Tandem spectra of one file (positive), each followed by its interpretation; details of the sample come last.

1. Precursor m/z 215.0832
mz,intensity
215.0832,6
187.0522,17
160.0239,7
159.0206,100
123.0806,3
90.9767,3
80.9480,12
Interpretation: Likely formula C10H15O3P ([M+H]+, ion C10H16O3P+). RT 279 s.
Peak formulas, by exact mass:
- 159.0206 C6H8O3P+ (C4H8 lost)
- 187.0522 C8H12O3P+ (C2H4 lost)
- 215.0832 C10H16O3P+ precursor
Structure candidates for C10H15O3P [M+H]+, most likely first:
- diethoxyphosphorylbenzene, CCOP(=O)(OCC)c1ccccc1, p=0.45
- diethyl phenyl phosphite, CCOP(OCC)Oc1ccccc1, p=0.05
- none of these, p=0.50

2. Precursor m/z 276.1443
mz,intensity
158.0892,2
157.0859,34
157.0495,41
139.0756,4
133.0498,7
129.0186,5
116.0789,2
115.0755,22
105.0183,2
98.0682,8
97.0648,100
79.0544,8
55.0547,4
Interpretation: Likely formula C12H18O6 ([M+NH4]+, ion C12H22NO6+). RT 280 s.
Peak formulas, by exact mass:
- 55.0547 C4H7+
- 79.0544 C6H7+ (C6H15NO6 lost)
- 97.0648 C6H9O+ (C6H13NO5 lost)
- 115.0755 C6H11O2+ (C6H11NO4 lost)
- 129.0186 C5H5O4+ (C7H17NO2 lost)
- 133.0498 C5H9O4+ (C7H13NO2 lost)
- 139.0756 C8H11O2+ (C4H11NO4 lost)
- 157.0495 C7H9O4+ (C5H13NO2 lost)
- 157.0859 C8H13O3+ (C4H9NO3 lost)

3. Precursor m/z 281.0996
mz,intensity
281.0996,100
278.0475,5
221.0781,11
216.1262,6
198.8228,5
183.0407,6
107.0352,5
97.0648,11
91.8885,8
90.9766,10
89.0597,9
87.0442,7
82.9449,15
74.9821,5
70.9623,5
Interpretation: Ion formula probably C12H18NaO6+. RT 280 s.

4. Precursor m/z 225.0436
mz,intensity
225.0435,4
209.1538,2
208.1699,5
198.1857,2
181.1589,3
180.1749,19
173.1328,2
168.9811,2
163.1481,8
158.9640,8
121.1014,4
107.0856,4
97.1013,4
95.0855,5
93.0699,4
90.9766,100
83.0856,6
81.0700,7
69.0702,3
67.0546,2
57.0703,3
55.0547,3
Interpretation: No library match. Formula: undetermined. Fragments with one fitting formula: 83.0856 C6H11+, 81.0700 C6H9+. RT 287 s.

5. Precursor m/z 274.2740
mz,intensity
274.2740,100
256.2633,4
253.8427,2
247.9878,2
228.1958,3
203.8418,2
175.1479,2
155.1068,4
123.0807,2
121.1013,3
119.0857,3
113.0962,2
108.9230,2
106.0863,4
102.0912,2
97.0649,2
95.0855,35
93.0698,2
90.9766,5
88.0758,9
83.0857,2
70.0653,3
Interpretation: The ion is C16H36NO2+. RT 306 s.
Peak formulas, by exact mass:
- 70.0653 C4H8N+
- 83.0857 C6H11+ (C10H25NO2 lost)
- 88.0758 C4H10NO+ (C12H26O lost)
- 93.0698 C7H9+ (C9H27NO2 lost)
- 95.0855 C7H11+ (C9H25NO2 lost)
- 97.0649 C6H9O+ (C10H27NO lost)
- 102.0912 C5H12NO+ (C11H24O lost)
- 106.0863 C4H12NO2+ (C12H24 lost)
- 113.0962 C7H13O+ (C9H23NO lost)
- 121.1013 C9H13+ (C7H23NO2 lost)
- 256.2633 C16H34NO+ (H2O lost)
- 274.2740 C16H36NO2+ precursor
Structure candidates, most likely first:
- Palmitic acid, CCCCCCCCCCCCCCCC(=O)O as [M+NH4]+, p=0.30
- Methyl pentadecanoate, CCCCCCCCCCCCCCC(=O)OC as [M+NH4]+, p=0.09
- Lauryldiethanolamine, CCCCCCCCCCCCN(CCO)CCO as [M+H]+, p=0.08
- none of these, p=0.53

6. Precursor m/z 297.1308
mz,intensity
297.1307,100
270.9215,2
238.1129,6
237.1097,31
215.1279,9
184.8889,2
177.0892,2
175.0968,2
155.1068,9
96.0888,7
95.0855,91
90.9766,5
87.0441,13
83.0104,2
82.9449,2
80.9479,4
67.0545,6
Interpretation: Likely formula C13H22O6 ([M+Na]+, ion C13H22NaO6+). RT 307 s.
Peak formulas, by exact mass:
- 67.0545 C5H7+
- 87.0441 C4H7O2+
- 95.0855 C7H11+
- 155.1068 C9H15O2+ (C4H7NaO4 lost)
- 215.1279 C11H19O4+ (C2H3NaO2 lost)
- 237.1097 C11H18NaO4+ (C2H4O2 lost)
- 297.1307 C13H22NaO6+ precursor
Structure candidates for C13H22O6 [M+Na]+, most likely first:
- (3,5-diacetyloxy-2,4-dimethylpentyl) acetate, CC(=O)OCC(C)C(OC(C)=O)C(C)COC(C)=O, p=0.05
- 2,2-bis(acetyloxymethyl)pentyl acetate, CCCC(COC(C)=O)(COC(C)=O)COC(C)=O, p=0.05
- 4,7-diacetyloxyheptyl acetate, CC(=O)OCCCC(CCCOC(C)=O)OC(C)=O, p=0.04
- none of these, p=0.86

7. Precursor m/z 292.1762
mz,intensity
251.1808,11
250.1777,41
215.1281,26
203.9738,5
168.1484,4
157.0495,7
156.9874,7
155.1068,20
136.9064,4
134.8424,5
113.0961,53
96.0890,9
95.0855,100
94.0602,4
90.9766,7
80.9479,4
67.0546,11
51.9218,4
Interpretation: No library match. Tentative formulas, best first: C13H26NO6+ (60% of fragment height). Fragments with one fitting formula: 155.1068 C9H15O2+, 113.0961 C7H13O+, 95.0855 C7H11+, 67.0546 C5H7+. RT 313 s.

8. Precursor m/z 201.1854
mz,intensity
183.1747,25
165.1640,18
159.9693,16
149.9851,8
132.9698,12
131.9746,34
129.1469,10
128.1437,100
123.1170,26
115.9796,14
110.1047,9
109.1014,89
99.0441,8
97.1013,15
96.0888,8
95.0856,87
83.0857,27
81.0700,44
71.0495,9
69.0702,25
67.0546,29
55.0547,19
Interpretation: Likely formula C12H24O2 ([M+H]+, ion C12H25O2+). RT 313 s.
Peak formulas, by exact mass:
- 55.0547 C4H7+ (C8H18O2 lost)
- 67.0546 C5H7+ (C7H18O2 lost)
- 69.0702 C5H9+ (C7H16O2 lost)
- 71.0495 C4H7O+ (C8H18O lost)
- 81.0700 C6H9+ (C6H16O2 lost)
- 83.0857 C6H11+ (C6H14O2 lost)
- 95.0856 C7H11+ (C5H14O2 lost)
- 97.1013 C7H13+ (C5H12O2 lost)
- 109.1014 C8H13+ (C4H12O2 lost)
- 123.1170 C9H15+ (C3H10O2 lost)
- 165.1640 C12H21+ (2 H2O lost)
- 183.1747 C12H23O+ (H2O lost)
Structure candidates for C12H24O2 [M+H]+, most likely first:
- dodec-6-ene-1,12-diol, OCCCCCC=CCCCCCO, p=0.13
- none of these, p=0.87

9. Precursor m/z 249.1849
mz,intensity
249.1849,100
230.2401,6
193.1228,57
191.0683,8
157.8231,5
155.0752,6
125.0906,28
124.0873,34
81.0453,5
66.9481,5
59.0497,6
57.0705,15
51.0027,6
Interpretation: [M+H]+ of C16H24O2, probably 3',5'-Bis(tert-butyl)-4'-hydroxyacetophenone, CC(=O)c1cc(C(C)(C)C)c(O)c(C(C)(C)C)c1. A better scan would help confirm this. RT 389 s.
Peak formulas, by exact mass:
- 57.0705 C4H9+ (C12H16O2 lost)
- 59.0497 C3H7O+ (C13H18O lost)
- 193.1228 C12H17O2+ (C4H8 lost)
- 249.1849 C16H25O2+ precursor
Structure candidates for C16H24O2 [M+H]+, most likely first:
- 3',5'-Bis(tert-butyl)-4'-hydroxyacetophenone, CC(=O)c1cc(C(C)(C)C)c(O)c(C(C)(C)C)c1, p=0.71
- 1-(3,5-ditert-butyl-2-hydroxyphenyl)ethanone, CC(=O)c1cc(C(C)(C)C)cc(C(C)(C)C)c1O, p=0.03
- 7-tert-butyl-2,2,8-trimethyl-3,4-dihydrochromen-6-ol, Cc1c2c(cc(O)c1C(C)(C)C)CCC(C)(C)O2, p=0.03
- none of these, p=0.23

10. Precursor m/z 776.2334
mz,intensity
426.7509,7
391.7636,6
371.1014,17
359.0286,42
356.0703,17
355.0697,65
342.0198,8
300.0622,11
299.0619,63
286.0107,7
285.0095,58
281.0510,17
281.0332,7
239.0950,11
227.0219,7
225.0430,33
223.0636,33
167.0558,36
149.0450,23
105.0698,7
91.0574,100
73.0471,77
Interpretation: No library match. Formula: undetermined. Fragments with one fitting formula: 149.0450 C5H9O5+, 105.0698 C8H9+. RT 466 s.

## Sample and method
Instrument: Q Exactive
Study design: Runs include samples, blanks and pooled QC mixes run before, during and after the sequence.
Title: Laboratory UC Berkeley Metabolomics
Keywords: metabolomics, LC/MS
